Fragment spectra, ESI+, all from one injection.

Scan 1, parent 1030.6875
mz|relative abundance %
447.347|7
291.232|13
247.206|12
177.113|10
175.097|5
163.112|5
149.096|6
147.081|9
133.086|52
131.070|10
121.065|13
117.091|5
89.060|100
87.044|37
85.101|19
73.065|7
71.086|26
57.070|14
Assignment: [M+NH4]+ of C51H96O19, probably CCCCCCCCCc1ccc(OCCOCCOCCOCCOCCOCCOCCOCCOCCOCCOCCOCCOCCOCCOCCOCCOCCOCCO)cc1. RT 404 s.
Structure candidates for C51H96O19 [M+NH4]+, most likely first: CCCCCCCCCc1ccc(OCCOCCOCCOCCOCCOCCOCCOCCOCCOCCOCCOCCOCCOCCOCCOCCOCCOCCO)cc1: 0.74; something else: 0.26
Peaks: m/z 447.347 C28H47O4+; m/z 291.232 C19H31O2+ (piece *CCOCCOc1ccc(CCCCCCCCC)cc1); m/z 247.206 C17H27O+ (piece *CCOc1ccc(CCCCCCCCC)cc1); m/z 177.113 C8H17O4+ (piece *CCOCCOCCOCCO); m/z 175.097 C8H15O4+; m/z 163.112 C11H15O+; m/z 149.096 C10H13O+; m/z 147.081 C10H11O+; m/z 133.086 C6H13O3+ (piece *CCOCCOCCO); m/z 131.070 C6H11O3+; m/z 121.065 C8H9O+; m/z 117.091 C6H13O2+; m/z 89.060 C4H9O2+ (piece *CCOCCO); m/z 87.044 C4H7O2+; m/z 85.101 C6H13+ (piece *CCCCCC); m/z 73.065 C4H9O+; m/z 71.086 C5H11+ (piece *CCCCC); m/z 57.070 C4H9+ (piece *CCCC)

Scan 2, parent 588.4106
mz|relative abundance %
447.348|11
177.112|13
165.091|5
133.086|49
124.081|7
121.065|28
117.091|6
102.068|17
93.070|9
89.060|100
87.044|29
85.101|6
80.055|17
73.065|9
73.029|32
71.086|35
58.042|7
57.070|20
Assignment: Likely formula C30H55N5O5 ([M+Na]+, ion C30H55N5NaO5+). Likely class: Carboxylic acids and derivatives. Another ion of the same compound would help confirm this. RT 387 s.
Peaks: m/z 165.091 C10H13O2+; m/z 121.065 C8H9O+; m/z 117.091 C6H13O2+; m/z 93.070 C7H9+; m/z 87.044 C4H7O2+; m/z 85.101 C6H13+; m/z 73.065 C4H9O+; m/z 73.029 C3H5O2+; m/z 71.086 C5H11+; m/z 57.070 C4H9+

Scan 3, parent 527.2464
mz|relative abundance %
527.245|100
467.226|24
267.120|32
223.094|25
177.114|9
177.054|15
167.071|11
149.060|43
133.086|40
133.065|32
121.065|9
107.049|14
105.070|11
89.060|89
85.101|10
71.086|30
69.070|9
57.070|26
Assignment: Precursor loses C2H4O2 to 467.226. Low-mass fragments fit 167.071 C9H11O3+, 121.065 C8H9O+, 107.049 C7H7O+, 105.070 C8H9+, 89.060 C4H9O2+, 85.101 C6H13+, 71.086 C5H11+, 69.070 C5H9+, 57.070 C4H9+. Commonly read as 89.060 (polyethylene glycol unit), though other structures fit. Formula candidates: C24H40NaO11+ (93% of fragment height). RT 377 s.

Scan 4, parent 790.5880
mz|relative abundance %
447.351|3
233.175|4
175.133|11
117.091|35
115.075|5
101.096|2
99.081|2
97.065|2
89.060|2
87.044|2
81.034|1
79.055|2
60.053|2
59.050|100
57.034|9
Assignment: [M+NH4]+ of C39H80O14, probably CC(O)COC(C)COC(C)COC(C)COC(C)COC(C)COC(C)COC(C)COC(C)COC(C)COC(C)COC(C)COC(C)CO. Likely class: Organooxygen compounds. RT 369 s.
Structure candidates for C39H80O14 [M+NH4]+, most likely first: CC(O)COC(C)COC(C)COC(C)COC(C)COC(C)COC(C)COC(C)COC(C)COC(C)COC(C)COC(C)COC(C)CO: 0.77; something else: 0.23
Peaks: m/z 233.175 C12H25O4+; m/z 175.133 C9H19O3+; m/z 117.091 C6H13O2+; m/z 115.075 C6H11O2+; m/z 59.050 C3H7O+; m/z 57.034 C3H5O+

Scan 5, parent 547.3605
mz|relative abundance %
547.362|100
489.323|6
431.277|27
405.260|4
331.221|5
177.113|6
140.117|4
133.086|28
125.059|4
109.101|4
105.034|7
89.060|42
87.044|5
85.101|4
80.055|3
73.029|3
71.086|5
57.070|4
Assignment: Likely formula C30H52O7 ([M+Na]+, ion C30H52NaO7+). RT 369 s.
Peaks: m/z 547.362 precursor; m/z 431.277 C24H40NaO5+ (loss of C6H12O2); m/z 405.260 C22H38NaO5+ (loss of C8H14O2); m/z 125.059 C7H9O2+; m/z 109.101 C8H13+; m/z 105.034 C7H5O+; m/z 87.044 C4H7O2+; m/z 85.101 C6H13+; m/z 73.029 C3H5O2+; m/z 71.086 C5H11+; m/z 57.070 C4H9+

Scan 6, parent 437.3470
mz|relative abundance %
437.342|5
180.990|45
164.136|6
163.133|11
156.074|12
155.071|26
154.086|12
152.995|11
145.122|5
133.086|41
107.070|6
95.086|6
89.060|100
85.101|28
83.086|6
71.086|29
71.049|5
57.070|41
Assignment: Tentatively CCCCCCCCCCCOCCOCCOCCOCCOCCOCCO or a related isomer (C23H48O7, [M+H]+). Likely class: Organooxygen compounds. A better scan would help confirm this. RT 385 s.
Structure candidates for C23H48O7 [M+H]+, most likely first: CCCCCCCCCCCOCCOCCOCCOCCOCCOCCO: 0.54; something else: 0.46
Peaks: m/z 163.133 C8H19O3+; m/z 155.071 C8H11O3+; m/z 145.122 C8H17O2+; m/z 133.086 C6H13O3+; m/z 107.070 C4H11O3+; m/z 95.086 C7H11+; m/z 89.060 C4H9O2+; m/z 85.101 C6H13+; m/z 83.086 C6H11+; m/z 71.086 C5H11+; m/z 71.049 C4H7O+; m/z 57.070 C4H9+

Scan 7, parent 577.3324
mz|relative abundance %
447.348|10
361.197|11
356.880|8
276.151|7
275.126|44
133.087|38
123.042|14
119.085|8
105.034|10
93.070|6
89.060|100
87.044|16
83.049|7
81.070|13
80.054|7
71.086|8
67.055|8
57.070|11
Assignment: Likely formula C30H50O9 ([M+Na]+, ion C30H50NaO9+). A better scan would help confirm this. RT 370 s.
Peaks: m/z 447.348 C28H47O4+ (loss of C2H3NaO5); m/z 275.126 C14H20NaO4+; m/z 133.087 C6H13O3+; m/z 123.042 C5H8NaO2+; m/z 119.085 C9H11+; m/z 105.034 C7H5O+; m/z 93.070 C7H9+; m/z 89.060 C4H9O2+; m/z 87.044 C4H7O2+; m/z 83.049 C5H7O+; m/z 81.070 C6H9+; m/z 71.086 C5H11+; m/z 67.055 C5H7+; m/z 57.070 C4H9+

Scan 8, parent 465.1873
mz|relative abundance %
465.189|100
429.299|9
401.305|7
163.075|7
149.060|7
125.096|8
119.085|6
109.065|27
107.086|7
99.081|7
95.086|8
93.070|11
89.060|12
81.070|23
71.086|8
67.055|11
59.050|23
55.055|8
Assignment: Likely formula C25H30O7 ([M+Na]+, ion C25H30NaO7+). Another ion of the same compound would help confirm this. RT 370 s.
Peaks: m/z 465.189 precursor; m/z 163.075 C10H11O2+; m/z 149.060 C9H9O2+; m/z 125.096 C8H13O+; m/z 119.085 C9H11+; m/z 109.065 C7H9O+; m/z 107.086 C8H11+; m/z 99.081 C6H11O+; m/z 95.086 C7H11+; m/z 93.070 C7H9+; m/z 81.070 C6H9+; m/z 71.086 C5H11+; m/z 67.055 C5H7+; m/z 59.050 C3H7O+; m/z 55.055 C4H7+

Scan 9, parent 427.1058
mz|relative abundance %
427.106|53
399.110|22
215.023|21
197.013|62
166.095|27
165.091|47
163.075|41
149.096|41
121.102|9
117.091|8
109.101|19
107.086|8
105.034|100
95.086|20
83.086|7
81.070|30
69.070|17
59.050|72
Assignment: Low-mass fragments fit 149.096 C10H13O+, 121.102 C9H13+, 117.091 C6H13O2+, 109.101 C8H13+, 107.086 C8H11+, 95.086 C7H11+, 83.086 C6H11+, 81.070 C6H9+, 69.070 C5H9+, 59.050 C3H7O+. RT 384 s.

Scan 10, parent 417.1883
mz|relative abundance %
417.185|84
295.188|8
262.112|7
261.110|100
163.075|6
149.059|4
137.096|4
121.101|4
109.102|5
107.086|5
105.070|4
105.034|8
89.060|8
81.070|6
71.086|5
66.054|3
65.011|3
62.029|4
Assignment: Best ion formula, uncertain: C21H30NaO7+. RT 376 s.
Peaks: m/z 417.185 precursor; m/z 261.110 C13H18NaO4+ (loss of C8H12O3); m/z 163.075 C10H11O2+; m/z 149.059 C9H9O2+; m/z 137.096 C9H13O+; m/z 121.101 C9H13+; m/z 109.102 C8H13+; m/z 107.086 C8H11+; m/z 105.034 C7H5O+; m/z 89.060 C4H9O2+; m/z 81.070 C6H9+; m/z 71.086 C5H11+

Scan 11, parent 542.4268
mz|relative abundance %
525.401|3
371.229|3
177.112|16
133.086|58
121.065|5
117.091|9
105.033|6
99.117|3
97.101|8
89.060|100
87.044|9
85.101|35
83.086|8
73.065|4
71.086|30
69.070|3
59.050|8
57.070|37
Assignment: Tentatively CCCCCCCCCCCOCCOCCOCCOCCOCCOCCOCCOCCO or a related isomer (C27H56O9, [M+NH4]+). Likely class: Organooxygen compounds. RT 382 s.
Structure candidates for C27H56O9 [M+NH4]+, most likely first: CCCCCCCCCCCOCCOCCOCCOCCOCCOCCOCCOCCO: 0.60; something else: 0.40
Peaks: m/z 177.112 C8H17O4+; m/z 133.086 C6H13O3+; m/z 121.065 C8H9O+; m/z 117.091 C6H13O2+; m/z 105.033 C7H5O+; m/z 97.101 C7H13+; m/z 89.060 C4H9O2+; m/z 87.044 C4H7O2+; m/z 85.101 C6H13+; m/z 83.086 C6H11+; m/z 71.086 C5H11+; m/z 59.050 C3H7O+; m/z 57.070 C4H9+

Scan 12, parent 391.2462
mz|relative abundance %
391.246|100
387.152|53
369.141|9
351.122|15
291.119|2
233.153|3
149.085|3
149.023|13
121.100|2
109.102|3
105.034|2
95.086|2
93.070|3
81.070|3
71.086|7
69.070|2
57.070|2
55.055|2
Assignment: Low-mass fragments fit 109.102 C8H13+, 93.070 C7H9+, 71.086 C5H11+. RT 370 s.

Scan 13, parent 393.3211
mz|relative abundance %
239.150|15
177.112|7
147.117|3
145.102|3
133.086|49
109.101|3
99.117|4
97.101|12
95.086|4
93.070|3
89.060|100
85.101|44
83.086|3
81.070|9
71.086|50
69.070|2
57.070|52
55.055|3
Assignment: [M+H]+ of C21H44O6; probably 2-[2-[2-[2-(2-undecoxyethoxy)ethoxy]ethoxy]ethoxy]ethanol, CCCCCCCCCCCOCCOCCOCCOCCOCCO or a near isomer. Likely class: Organooxygen compounds. RT 384 s.
Structure candidates for C21H44O6 [M+H]+, most likely first: 2-[2-[2-[2-(2-undecoxyethoxy)ethoxy]ethoxy]ethoxy]ethanol, CCCCCCCCCCCOCCOCCOCCOCCOCCO: 0.70; something else: 0.30
Peaks: m/z 239.150 C10H23O6+ (loss of C11H22); m/z 99.117 C7H15+; m/z 97.101 C7H13+; m/z 85.101 C6H13+; m/z 81.070 C6H9+; m/z 71.086 C5H11+; m/z 57.070 C4H9+

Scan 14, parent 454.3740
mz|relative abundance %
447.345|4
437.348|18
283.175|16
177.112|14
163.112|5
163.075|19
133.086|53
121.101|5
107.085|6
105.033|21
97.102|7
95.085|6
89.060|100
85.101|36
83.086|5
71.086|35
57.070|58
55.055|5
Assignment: Tentatively CCCCCCCCCCCOCCOCCOCCOCCOCCOCCO or a related isomer (C23H48O7, [M+NH4]+). Likely class: Organooxygen compounds. RT 381 s.
Structure candidates for C23H48O7 [M+NH4]+, most likely first: CCCCCCCCCCCOCCOCCOCCOCCOCCOCCO: 0.64; something else: 0.36
Peaks: m/z 437.348 C23H49O7+ (loss of NH3); m/z 283.175 C12H27O7+ (loss of C11H25N); m/z 177.112 C8H17O4+; m/z 163.112 C11H15O+; m/z 163.075 C10H11O2+; m/z 133.086 C6H13O3+; m/z 121.101 C9H13+; m/z 107.085 C8H11+; m/z 105.033 C7H5O+; m/z 97.102 C7H13+; m/z 95.085 C7H11+; m/z 89.060 C4H9O2+; m/z 85.101 C6H13+; m/z 83.086 C6H11+; m/z 71.086 C5H11+; m/z 57.070 C4H9+; m/z 55.055 C4H7+

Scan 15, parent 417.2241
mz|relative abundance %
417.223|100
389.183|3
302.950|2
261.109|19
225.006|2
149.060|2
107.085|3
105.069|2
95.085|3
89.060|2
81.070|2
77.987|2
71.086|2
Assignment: Best ion formula, uncertain: C22H34NaO6+. RT 373 s.
Peaks: m/z 417.223 precursor; m/z 261.109 C13H18NaO4+ (loss of C9H16O2); m/z 149.060 C9H9O2+; m/z 107.085 C8H11+; m/z 95.085 C7H11+; m/z 81.070 C6H9+; m/z 71.086 C5H11+

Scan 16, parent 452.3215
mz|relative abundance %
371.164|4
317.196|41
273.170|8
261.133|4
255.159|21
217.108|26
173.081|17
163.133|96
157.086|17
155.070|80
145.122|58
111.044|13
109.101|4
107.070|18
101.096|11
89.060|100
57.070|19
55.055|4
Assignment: [M+NH4]+ of C22H42O8, probably Bis[2-(2-butoxyethoxy)ethyl] hexandioate, CCCCOCCOCCOC(=O)CCCCC(=O)OCCOCCOCCCC. RT 386 s.
Structure candidates for C22H42O8 [M+NH4]+, most likely first: Bis[2-(2-butoxyethoxy)ethyl] hexandioate, CCCCOCCOCCOC(=O)CCCCC(=O)OCCOCCOCCCC: 0.71; bis[2-(2-butoxyethoxy)ethyl] 2-propylpropanedioate, CCCCOCCOCCOC(=O)C(CCC)C(=O)OCCOCCOCCCC: 0.03; something else: 0.26
Peaks: m/z 217.108 C10H17O5+; m/z 173.081 C8H13O4+; m/z 163.133 C8H19O3+ (piece *OCCOCCOCCCC); m/z 157.086 C8H13O3+; m/z 155.070 C8H11O3+; m/z 145.122 C8H17O2+ (piece *CCOCCOCCCC); m/z 111.044 C6H7O2+; m/z 109.101 C8H13+; m/z 107.070 C4H11O3+; m/z 101.096 C6H13O+ (piece *CCOCCCC); m/z 89.060 C4H9O2+; m/z 57.070 C4H9+ (piece *CCCC)

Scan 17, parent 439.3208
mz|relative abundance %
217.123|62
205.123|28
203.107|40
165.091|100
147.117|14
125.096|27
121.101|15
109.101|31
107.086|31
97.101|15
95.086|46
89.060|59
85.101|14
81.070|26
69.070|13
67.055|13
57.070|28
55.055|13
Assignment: Best ion formula, uncertain: C29H43O3+. RT 380 s.
Peaks: m/z 217.123 C14H17O2+; m/z 205.123 C13H17O2+; m/z 203.107 C13H15O2+; m/z 165.091 C10H13O2+; m/z 147.117 C11H15+; m/z 125.096 C8H13O+; m/z 121.101 C9H13+; m/z 109.101 C8H13+; m/z 107.086 C8H11+; m/z 97.101 C7H13+; m/z 95.086 C7H11+; m/z 85.101 C6H13+; m/z 81.070 C6H9+; m/z 69.070 C5H9+; m/z 67.055 C5H7+; m/z 57.070 C4H9+; m/z 55.055 C4H7+

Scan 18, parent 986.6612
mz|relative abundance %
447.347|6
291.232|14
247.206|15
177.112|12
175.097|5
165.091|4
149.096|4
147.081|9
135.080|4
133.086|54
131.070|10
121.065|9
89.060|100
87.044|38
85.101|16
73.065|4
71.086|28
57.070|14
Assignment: Tentatively CCCCCCCCCc1ccc(OCCOCCOCCOCCOCCOCCOCCOCCOCCOCCOCCOCCOCCOCCOCCOCCOCCO)cc1 or a related isomer (C49H92O18, [M+NH4]+). RT 404 s.
Structure candidates for C49H92O18 [M+NH4]+, most likely first: CCCCCCCCCc1ccc(OCCOCCOCCOCCOCCOCCOCCOCCOCCOCCOCCOCCOCCOCCOCCOCCOCCO)cc1: 0.37; CCCCCCC(C)(C)c1ccc(OCCOCCOCCOCCOCCOCCOCCOCCOCCOCCOCCOCCOCCOCCOCCOCCOCCO)cc1: 0.08; CCCCCC(C)(CC)c1ccc(OCCOCCOCCOCCOCCOCCOCCOCCOCCOCCOCCOCCOCCOCCOCCOCCOCCO)cc1: 0.07; something else: 0.48
Peaks: m/z 447.347 C28H47O4+; m/z 291.232 C19H31O2+; m/z 247.206 C17H27O+; m/z 177.112 C8H17O4+; m/z 175.097 C8H15O4+; m/z 149.096 C10H13O+; m/z 147.081 C10H11O+; m/z 135.080 C9H11O+; m/z 133.086 C6H13O3+; m/z 131.070 C6H11O3+; m/z 121.065 C8H9O+; m/z 89.060 C4H9O2+; m/z 87.044 C4H7O2+; m/z 85.101 C6H13+; m/z 73.065 C4H9O+; m/z 71.086 C5H11+; m/z 57.070 C4H9+

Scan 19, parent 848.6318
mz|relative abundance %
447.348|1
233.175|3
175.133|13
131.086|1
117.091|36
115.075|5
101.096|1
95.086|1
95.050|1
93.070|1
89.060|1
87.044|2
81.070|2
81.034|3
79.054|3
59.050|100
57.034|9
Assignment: [M+NH4]+ of C42H86O15, probably CC(O)COC(C)COC(C)COC(C)COC(C)COC(C)COC(C)COC(C)COC(C)COC(C)COC(C)COC(C)COC(C)COC(C)CO. Likely class: Organooxygen compounds. RT 384 s.
Structure candidates for C42H86O15 [M+NH4]+, most likely first: CC(O)COC(C)COC(C)COC(C)COC(C)COC(C)COC(C)COC(C)COC(C)COC(C)COC(C)COC(C)COC(C)COC(C)CO: 0.78; something else: 0.22
Peaks: m/z 175.133 C9H19O3+; m/z 117.091 C6H13O2+; m/z 115.075 C6H11O2+; m/z 59.050 C3H7O+; m/z 57.034 C3H5O+

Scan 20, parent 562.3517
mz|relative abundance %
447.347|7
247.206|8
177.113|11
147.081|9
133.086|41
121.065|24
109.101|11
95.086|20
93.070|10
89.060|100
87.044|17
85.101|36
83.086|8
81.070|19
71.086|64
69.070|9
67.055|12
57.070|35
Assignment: Low-mass fragments fit 133.086 C6H13O3+, 121.065 C8H9O+, 109.101 C8H13+, 95.086 C7H11+, 93.070 C7H9+, 89.060 C4H9O2+, 87.044 C4H7O2+, 85.101 C6H13+, 83.086 C6H11+, 81.070 C6H9+, 71.086 C5H11+, 69.070 C5H9+, 67.055 C5H7+, 57.070 C4H9+. Commonly read as 133.086 (polyethylene glycol unit), 89.060 (polyethylene glycol unit), though other structures fit. RT 400 s.

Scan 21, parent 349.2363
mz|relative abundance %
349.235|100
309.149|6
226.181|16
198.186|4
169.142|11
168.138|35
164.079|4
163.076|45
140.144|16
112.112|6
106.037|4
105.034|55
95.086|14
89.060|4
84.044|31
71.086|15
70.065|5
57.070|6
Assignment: Low-mass fragments fit 140.144 C9H18N+, 112.112 C7H14N+, 95.086 C7H11+, 89.060 C4H9O2+, 84.044 C4H6NO+, 71.086 C5H11+, 70.065 C4H8N+, 57.070 C4H9+. Commonly read as 84.044 (glutamate or glutamine fragment), though other structures fit. RT 376 s.

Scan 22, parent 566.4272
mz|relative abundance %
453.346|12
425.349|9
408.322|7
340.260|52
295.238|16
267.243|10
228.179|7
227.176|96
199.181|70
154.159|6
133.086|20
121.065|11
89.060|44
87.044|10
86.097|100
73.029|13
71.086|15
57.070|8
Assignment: Tentatively Viscumamide, CCC(C)C1NC(=O)C(CC(C)C)NC(=O)C(C(C)CC)NC(=O)C(CC(C)C)NC(=O)C(CC(C)C)NC1=O or a related isomer (C30H55N5O5, [M+H]+). Likely class: Carboxylic acids and derivatives. RT 386 s.
Structure candidates for C30H55N5O5 [M+H]+, most likely first: CC(C)CC1NC(=O)C(CC(C)C)NC(=O)C(CC(C)C)NC(=O)C(CC(C)C)NC(=O)C(CC(C)C)NC1=O: 0.08; Viscumamide, CCC(C)C1NC(=O)C(CC(C)C)NC(=O)C(C(C)CC)NC(=O)C(CC(C)C)NC(=O)C(CC(C)C)NC1=O: 0.07; something else: 0.85
Peaks: m/z 425.349 C23H45N4O3+ (loss of C7H11NO2); m/z 408.322 C23H42N3O3+ (loss of C7H14N2O2); m/z 340.260 C18H34N3O3+; m/z 295.238 C17H31N2O2+; m/z 267.243 C16H31N2O+; m/z 227.176 C12H23N2O2+; m/z 199.181 C11H23N2O+; m/z 154.159 C10H20N+; m/z 121.065 C8H9O+; m/z 87.044 C4H7O2+; m/z 86.097 C5H12N+; m/z 73.029 C3H5O2+; m/z 71.086 C5H11+; m/z 57.070 C4H9+

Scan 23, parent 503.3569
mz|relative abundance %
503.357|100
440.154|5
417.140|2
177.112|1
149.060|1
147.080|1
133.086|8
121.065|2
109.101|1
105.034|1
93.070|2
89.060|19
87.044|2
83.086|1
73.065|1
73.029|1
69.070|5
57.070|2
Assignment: Likely formula C25H52O8 ([M+Na]+, ion C25H52NaO8+). Another ion of the same compound would help confirm this. RT 384 s.
Peaks: m/z 503.357 precursor; m/z 177.112 C8H17O4+; m/z 149.060 C9H9O2+; m/z 147.080 C10H11O+; m/z 133.086 C6H13O3+; m/z 121.065 C8H9O+; m/z 109.101 C8H13+; m/z 105.034 C7H5O+; m/z 93.070 C7H9+; m/z 89.060 C4H9O2+; m/z 87.044 C4H7O2+; m/z 83.086 C6H11+; m/z 73.065 C4H9O+; m/z 73.029 C3H5O2+; m/z 69.070 C5H9+; m/z 57.070 C4H9+

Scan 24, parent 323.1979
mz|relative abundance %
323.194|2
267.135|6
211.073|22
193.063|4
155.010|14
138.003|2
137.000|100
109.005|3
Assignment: [M+H]+ of C15H31O5P, probably butyl 3-dibutoxyphosphorylpropanoate, CCCCOC(=O)CCP(=O)(OCCCC)OCCCC. Likely class: Organic phosphonic acids and derivatives. RT 374 s.
Structure candidates for C15H31O5P [M+H]+, most likely first: butyl 3-dibutoxyphosphorylpropanoate, CCCCOC(=O)CCP(=O)(OCCCC)OCCCC: 0.73; something else: 0.27
Peaks: m/z 267.135 C11H24O5P+ (loss of C4H8); m/z 211.073 C7H16O5P+ (loss of C8H16); m/z 155.010 C3H8O5P+ (loss of C12H24); m/z 137.000 C3H6O4P+ (loss of C12H26O)

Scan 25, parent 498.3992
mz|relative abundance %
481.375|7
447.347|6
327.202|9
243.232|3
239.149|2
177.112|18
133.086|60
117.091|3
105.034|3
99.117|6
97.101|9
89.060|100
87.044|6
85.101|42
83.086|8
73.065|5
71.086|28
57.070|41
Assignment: Tentatively CCCCCCCCCCCOCCOCCOCCOCCOCCOCCOCCO or a related isomer (C25H52O8, [M+NH4]+). Likely class: Organooxygen compounds. RT 382 s.
Structure candidates for C25H52O8 [M+NH4]+, most likely first: CCCCCCCCCCOCC(C)OCCOCCOCCOCCOCCOCCO: 0.30; CCCCCCCCCCCOCCOCCOCCOCCOCCOCCOCCO: 0.12; something else: 0.58
Peaks: m/z 481.375 C25H53O8+ (loss of NH3); m/z 327.202 C14H31O8+ (loss of C11H25N); m/z 177.112 C8H17O4+; m/z 133.086 C6H13O3+; m/z 99.117 C7H15+; m/z 97.101 C7H13+; m/z 89.060 C4H9O2+; m/z 87.044 C4H7O2+; m/z 85.101 C6H13+; m/z 83.086 C6H11+; m/z 73.065 C4H9O+; m/z 71.086 C5H11+; m/z 57.070 C4H9+

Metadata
Sample origin: Homo sapiens
Mass spectrometer: Q Exactive
Preparation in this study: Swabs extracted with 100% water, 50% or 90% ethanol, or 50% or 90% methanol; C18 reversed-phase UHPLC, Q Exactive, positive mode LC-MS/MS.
This injection: extract: 50% methanol; method: C18 RP-UHPLC Q Exactive positive; swab type: S2; material: feces
Study: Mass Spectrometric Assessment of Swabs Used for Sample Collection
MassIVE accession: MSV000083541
